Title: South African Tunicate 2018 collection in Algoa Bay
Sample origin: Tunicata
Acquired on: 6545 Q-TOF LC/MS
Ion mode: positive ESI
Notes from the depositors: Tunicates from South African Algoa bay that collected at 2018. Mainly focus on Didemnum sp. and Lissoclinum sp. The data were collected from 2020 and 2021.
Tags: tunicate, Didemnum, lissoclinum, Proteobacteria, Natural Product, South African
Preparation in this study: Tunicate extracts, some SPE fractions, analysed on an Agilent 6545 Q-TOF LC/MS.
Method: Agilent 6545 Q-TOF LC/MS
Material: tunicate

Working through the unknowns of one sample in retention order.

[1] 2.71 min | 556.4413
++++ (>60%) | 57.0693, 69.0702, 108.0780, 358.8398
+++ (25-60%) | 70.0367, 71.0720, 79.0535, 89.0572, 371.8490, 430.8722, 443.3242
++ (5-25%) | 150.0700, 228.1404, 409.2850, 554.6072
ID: [M+NH4]+ of C28H58O9; probably Octaethylene glycol monododecyl ether, CCCCCCCCCCCCOCCOCCOCCOCCOCCOCCOCCOCCO or a near isomer. Much of the strong signal is not assigned to this ion.

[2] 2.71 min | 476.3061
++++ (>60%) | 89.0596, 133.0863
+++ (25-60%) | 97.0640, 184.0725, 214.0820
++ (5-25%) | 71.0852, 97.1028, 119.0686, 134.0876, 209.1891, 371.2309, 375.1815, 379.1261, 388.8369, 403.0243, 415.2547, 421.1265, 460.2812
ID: Small ions: 133.0863 C6H13O3+, 89.0596 C4H9O2+, 71.0852 C5H11+. Often a marker: 133.0863 (polyethylene glycol unit), 89.0596 (polyethylene glycol unit); isomers are possible.

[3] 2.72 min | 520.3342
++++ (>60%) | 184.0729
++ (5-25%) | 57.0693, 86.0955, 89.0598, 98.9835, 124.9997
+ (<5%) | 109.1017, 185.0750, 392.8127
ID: Small ions: 89.0598 C4H9O2+, 86.0955 C5H12N+, 57.0693 C4H9+.

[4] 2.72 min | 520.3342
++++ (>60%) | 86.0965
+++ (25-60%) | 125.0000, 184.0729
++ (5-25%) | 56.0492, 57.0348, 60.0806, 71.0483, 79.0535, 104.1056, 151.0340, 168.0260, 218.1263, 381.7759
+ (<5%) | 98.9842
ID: Small ions: 86.0965 C5H12N+, 79.0535 C6H7+, 60.0806 C3H10N+, 56.0492 C3H6N+.

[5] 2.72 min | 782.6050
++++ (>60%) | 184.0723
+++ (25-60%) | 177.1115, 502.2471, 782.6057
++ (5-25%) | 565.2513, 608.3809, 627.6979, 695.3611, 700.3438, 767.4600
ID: Ion formula probably C45H85NO7P+.

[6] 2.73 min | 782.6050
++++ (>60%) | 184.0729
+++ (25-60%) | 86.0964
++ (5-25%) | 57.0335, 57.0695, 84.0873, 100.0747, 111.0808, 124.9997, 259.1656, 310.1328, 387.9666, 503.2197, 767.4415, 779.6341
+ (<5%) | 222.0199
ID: Ion formula probably C45H85NO7P+. Confidence 0.74.
Annotated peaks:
  57.0335 C3H5O+
  57.0695 C4H9+
  86.0964 C5H12N+
  100.0747 C5H10NO+
  111.0808 C7H11O+
  124.9997 C2H6O4P+
  310.1328 C16H23O4P+•

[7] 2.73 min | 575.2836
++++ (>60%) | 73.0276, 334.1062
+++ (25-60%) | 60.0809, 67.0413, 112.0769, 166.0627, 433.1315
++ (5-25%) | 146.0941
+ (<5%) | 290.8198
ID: Small ions: 73.0276 C3H5O2+, 60.0809 C3H10N+.

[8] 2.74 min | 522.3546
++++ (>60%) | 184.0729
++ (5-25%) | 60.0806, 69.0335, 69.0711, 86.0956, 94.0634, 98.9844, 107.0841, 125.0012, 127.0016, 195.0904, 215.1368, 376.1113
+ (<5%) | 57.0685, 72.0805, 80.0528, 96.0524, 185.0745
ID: Composition C26H53NO7P+; not identified further. This scan alone may not settle the call. Confidence 0.98.
Annotated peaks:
  60.0806 C3H10N+
  69.0335 C4H5O+
  72.0805 C4H10N+
  86.0956 C5H12N+
  98.9844 H4O4P+
  127.0016 C5H3O4+

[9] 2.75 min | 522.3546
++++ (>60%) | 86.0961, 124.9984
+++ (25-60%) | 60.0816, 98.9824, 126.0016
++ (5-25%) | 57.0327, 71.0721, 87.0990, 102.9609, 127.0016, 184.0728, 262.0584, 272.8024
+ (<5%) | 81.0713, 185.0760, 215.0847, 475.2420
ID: Composition C26H53NO7P+; not identified further. This scan alone may not settle the call. Confidence 0.96.
Annotated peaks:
  57.0327 C3H5O+
  60.0816 C3H10N+
  86.0961 C5H12N+

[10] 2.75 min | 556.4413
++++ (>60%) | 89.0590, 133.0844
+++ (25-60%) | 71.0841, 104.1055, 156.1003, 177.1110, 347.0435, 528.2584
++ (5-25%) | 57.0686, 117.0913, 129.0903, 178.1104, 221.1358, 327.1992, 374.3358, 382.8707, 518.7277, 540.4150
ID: C28H62NO9+; most likely C28H58O9 as [M+NH4]+. No structure assigned. Much of the strong signal is not assigned to this ion.

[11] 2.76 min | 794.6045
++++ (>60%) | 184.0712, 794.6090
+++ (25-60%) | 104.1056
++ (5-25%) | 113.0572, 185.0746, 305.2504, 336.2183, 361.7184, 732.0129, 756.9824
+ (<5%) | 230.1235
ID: Composition C46H85NO7P+; not identified further.

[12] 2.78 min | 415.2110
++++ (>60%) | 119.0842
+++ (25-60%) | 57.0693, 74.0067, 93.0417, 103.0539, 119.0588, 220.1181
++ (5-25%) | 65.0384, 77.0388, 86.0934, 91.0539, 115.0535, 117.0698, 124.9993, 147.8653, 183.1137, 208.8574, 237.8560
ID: Composition C24H31O6+; not identified further. This scan alone may not settle the call.

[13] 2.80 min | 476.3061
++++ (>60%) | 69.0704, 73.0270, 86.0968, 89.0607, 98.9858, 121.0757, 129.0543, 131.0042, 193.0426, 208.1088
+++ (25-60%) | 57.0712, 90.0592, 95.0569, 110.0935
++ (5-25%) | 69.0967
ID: Ion formula probably C20H46NO11+. This scan alone may not settle the call.

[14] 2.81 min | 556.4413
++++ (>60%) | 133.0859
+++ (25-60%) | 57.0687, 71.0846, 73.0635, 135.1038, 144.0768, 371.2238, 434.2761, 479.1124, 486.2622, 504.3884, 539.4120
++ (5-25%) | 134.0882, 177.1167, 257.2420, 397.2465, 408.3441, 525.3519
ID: Ion formula probably C28H62NO9+.

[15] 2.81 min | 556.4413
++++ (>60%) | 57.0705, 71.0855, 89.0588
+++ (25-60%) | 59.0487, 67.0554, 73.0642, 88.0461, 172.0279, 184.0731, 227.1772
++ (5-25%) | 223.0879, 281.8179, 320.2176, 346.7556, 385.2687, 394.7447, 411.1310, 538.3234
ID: Small ions: 89.0588 C4H9O2+, 71.0855 C5H11+, 59.0487 C3H7O+, 57.0705 C4H9+. Often a marker: 89.0588 (polyethylene glycol unit); isomers are possible.

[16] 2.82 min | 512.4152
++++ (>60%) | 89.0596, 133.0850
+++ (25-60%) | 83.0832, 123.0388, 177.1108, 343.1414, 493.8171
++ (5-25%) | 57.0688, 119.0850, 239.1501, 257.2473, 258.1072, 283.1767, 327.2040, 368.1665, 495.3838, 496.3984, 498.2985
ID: C26H58NO8+; most likely C26H54O8 as [M+NH4]+. No structure assigned.

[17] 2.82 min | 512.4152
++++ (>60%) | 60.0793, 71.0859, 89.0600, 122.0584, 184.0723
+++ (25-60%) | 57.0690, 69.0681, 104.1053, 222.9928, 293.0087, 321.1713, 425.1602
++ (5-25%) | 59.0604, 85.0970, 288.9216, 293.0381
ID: Small ions: 89.0600 C4H9O2+, 71.0859 C5H11+, 59.0604 C2H7N2+, 57.0690 C4H9+. Often a marker: 89.0600 (polyethylene glycol unit); isomers are possible.

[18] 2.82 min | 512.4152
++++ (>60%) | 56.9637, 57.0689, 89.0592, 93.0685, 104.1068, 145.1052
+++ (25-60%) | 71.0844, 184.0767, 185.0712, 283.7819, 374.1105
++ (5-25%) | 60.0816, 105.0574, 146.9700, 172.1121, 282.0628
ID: Small ions: 172.1121 C12H14N+, 104.1068 C5H14NO+, 89.0592 C4H9O2+, 60.0816 C3H10N+. Often a marker: 104.1068 (choline), 89.0592 (polyethylene glycol unit); isomers are possible.

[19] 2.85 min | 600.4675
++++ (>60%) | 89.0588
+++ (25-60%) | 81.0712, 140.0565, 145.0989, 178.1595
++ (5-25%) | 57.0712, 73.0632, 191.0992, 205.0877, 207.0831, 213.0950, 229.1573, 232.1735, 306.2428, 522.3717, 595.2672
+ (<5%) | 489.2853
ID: Ion formula probably C30H66NO10+.

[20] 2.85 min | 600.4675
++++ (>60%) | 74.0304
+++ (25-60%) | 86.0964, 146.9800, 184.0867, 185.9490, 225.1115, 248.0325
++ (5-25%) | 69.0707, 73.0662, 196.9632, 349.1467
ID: Composition C30H66NO10+; not identified further. This scan alone may not settle the call.

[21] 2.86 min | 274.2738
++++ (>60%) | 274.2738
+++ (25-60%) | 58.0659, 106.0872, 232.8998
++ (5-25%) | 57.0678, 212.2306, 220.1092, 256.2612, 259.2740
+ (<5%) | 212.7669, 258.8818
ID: C16H36NO2+; most likely C16H35NO2 as [M+H]+. No structure assigned.

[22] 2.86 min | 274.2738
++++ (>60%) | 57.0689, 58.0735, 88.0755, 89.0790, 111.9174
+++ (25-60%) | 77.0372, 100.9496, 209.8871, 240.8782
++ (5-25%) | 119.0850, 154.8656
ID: Ion formula probably C16H36NO2+. Much of the strong signal is not assigned to this ion.

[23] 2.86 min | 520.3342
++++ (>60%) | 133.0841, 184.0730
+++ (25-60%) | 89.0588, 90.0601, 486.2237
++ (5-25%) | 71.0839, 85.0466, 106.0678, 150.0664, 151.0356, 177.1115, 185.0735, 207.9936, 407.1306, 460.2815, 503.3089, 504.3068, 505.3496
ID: Precursor loses NH3 to 503.3089. Small ions: 89.0588 C4H9O2+. Often a marker: 89.0588 (polyethylene glycol unit); isomers are possible.

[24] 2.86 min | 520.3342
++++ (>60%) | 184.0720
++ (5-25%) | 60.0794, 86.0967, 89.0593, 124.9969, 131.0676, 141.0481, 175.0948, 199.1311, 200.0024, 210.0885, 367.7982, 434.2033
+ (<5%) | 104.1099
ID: Small ions: 89.0593 C4H9O2+, 86.0967 C5H12N+. Often a marker: 89.0593 (polyethylene glycol unit); isomers are possible.

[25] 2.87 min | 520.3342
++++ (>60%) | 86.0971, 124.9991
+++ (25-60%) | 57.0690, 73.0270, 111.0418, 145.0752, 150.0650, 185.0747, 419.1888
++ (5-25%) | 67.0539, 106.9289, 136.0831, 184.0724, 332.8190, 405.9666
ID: Composition C22H50NO12+; not identified further. This scan alone may not settle the call. Much of the strong signal is not assigned to this ion.
